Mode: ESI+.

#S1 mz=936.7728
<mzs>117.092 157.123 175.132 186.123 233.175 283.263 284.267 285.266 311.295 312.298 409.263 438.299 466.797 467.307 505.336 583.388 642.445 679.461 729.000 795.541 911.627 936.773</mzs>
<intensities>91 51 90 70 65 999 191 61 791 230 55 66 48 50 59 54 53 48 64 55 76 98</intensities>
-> Tentatively CCCCCCCCCCCCCCCCCC(=O)OCCOCCOCCOCCOCCOCCOCCOCCOCCOC(=O)CCCCCCCCCCCCCCC or a related isomer (C52H102O12, [M+NH4]+). Likely class: Glycerolipids. A better scan would help confirm this. Eluted at 9.7 min.
Possible structures for C52H102O12 [M+NH4]+ (probability): CCCCCCCCCCCCCCCCCC(=O)OCCOCCOCCOCCOCCOCCOCCOCCOCCOC(=O)CCCCCCCCCCCCCCC, p=70% | none of these, p=30%
Peaks: 936.773: C52H106NO12+ precursor | 642.445: C31H64NO12+ | 505.336: C26H49O9+ | 438.299: C28H40NO3+ | 311.295: C20H39O2+ | 283.263: C18H35O2+ | 233.175: C12H25O4+ | 175.132: C9H19O3+ | 117.092: C6H13O2+

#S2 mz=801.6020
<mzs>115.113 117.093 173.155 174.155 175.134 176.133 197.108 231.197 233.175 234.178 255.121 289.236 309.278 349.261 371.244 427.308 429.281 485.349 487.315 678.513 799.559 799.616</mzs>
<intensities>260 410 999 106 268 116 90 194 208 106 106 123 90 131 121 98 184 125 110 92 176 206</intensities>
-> Best ion formula, uncertain: C52H81O6+. Eluted at 9.7 min.
Peaks: 429.281: C30H37O2+ | 371.244: C20H35O6+ | 309.278: C20H37O2+ | 289.236: C16H33O4+ | 233.175: C12H25O4+ | 231.197: C13H27O3+ | 173.155: C10H21O2+ | 115.113: C7H15O+

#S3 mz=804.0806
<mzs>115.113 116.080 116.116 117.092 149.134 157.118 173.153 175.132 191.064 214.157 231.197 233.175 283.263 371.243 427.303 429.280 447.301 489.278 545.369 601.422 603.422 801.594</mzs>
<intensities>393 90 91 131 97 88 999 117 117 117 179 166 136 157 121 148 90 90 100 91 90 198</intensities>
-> By mass alone: 117.092 C6H13O2+, 115.113 C7H15O+. Eluted at 9.7 min.

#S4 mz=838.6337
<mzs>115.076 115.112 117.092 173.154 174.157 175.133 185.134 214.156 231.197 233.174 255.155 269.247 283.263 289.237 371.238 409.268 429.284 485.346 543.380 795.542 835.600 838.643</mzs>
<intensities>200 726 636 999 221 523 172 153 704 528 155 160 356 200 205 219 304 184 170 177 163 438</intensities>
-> By mass alone: 173.154 C10H21O2+, 115.076 C6H11O2+. Eluted at 9.8 min.

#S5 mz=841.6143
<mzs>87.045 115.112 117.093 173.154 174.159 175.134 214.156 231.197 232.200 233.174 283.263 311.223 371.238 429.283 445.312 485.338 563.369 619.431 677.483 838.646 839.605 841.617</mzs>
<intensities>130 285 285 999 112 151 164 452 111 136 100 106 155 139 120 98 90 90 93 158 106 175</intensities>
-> By mass alone: 173.154 C10H21O2+, 115.112 C7H15O+. Eluted at 9.8 min.

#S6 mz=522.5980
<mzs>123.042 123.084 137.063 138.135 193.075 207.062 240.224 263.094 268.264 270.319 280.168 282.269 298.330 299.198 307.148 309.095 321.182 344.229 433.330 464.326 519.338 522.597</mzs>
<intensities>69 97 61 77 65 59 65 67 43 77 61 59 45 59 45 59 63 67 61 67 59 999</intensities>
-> Best ion formula, uncertain: C36H76N+. A better scan would help confirm this. Eluted at 9.7 min.

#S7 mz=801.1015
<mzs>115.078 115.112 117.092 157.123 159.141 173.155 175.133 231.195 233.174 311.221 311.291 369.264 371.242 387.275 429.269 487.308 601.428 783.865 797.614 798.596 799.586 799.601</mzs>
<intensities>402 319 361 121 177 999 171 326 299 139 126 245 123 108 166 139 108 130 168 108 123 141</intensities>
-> By mass alone: 173.155 C10H21O2+, 115.112 C7H15O+. Eluted at 9.7 min.

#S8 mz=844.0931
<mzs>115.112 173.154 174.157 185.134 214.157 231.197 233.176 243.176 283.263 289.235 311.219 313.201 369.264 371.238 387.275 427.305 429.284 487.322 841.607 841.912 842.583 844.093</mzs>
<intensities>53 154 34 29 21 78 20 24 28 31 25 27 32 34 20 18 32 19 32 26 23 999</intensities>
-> By mass alone: 173.154 C10H21O2+, 115.112 C7H15O+. Eluted at 9.9 min.

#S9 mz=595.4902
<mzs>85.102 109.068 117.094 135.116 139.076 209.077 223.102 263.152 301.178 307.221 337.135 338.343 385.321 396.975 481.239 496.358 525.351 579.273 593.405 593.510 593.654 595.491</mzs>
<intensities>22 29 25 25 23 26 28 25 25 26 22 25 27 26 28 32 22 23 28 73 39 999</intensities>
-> Best ion formula, uncertain: C34H68NaO6+. This ion alone may not settle the call. Eluted at 9.9 min.

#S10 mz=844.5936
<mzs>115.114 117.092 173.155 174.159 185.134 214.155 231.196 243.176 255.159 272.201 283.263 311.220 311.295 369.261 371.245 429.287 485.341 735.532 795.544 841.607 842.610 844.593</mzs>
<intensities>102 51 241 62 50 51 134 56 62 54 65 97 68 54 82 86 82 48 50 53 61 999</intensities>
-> By mass alone: 117.092 C6H13O2+. Eluted at 9.8 min.

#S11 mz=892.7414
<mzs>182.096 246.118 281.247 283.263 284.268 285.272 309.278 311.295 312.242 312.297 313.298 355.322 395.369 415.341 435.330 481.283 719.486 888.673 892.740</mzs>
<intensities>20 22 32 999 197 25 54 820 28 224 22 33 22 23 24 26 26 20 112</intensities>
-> Likely CCCCCCCCCCCCCCCCCC(=O)OCCOCCOCCOCCOCCOCCOCCOCCOC(=O)CCCCCCCCCCCCCCC or a close isomer (C50H98O11, [M+NH4]+). Likely class: Glycerolipids. Eluted at 9.8 min.
Possible structures for C50H98O11 [M+NH4]+ (probability): CCCCCCCCCCCCCCCCCC(=O)OCCOCCOCCOCCOCCOCCOCCOCCOC(=O)CCCCCCCCCCCCCCC, p=72% | none of these, p=28%
Peaks: 892.740: C50H102NO11+ precursor | 311.295: C20H39O2+ | 309.278: C20H37O2+ | 283.263: C18H35O2+

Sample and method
Species: Homo sapiens
Acquired on: maXis
Sample metadata: time: lab visit; treatment: immunosuppressant therapy after organ transplant; side: Left; material: hand skin swab; clinical group: transplant recipients, chronic illness; extract: methanol 100%; method: reverse phase C18, ESI positive, maXis Impact HD
Project: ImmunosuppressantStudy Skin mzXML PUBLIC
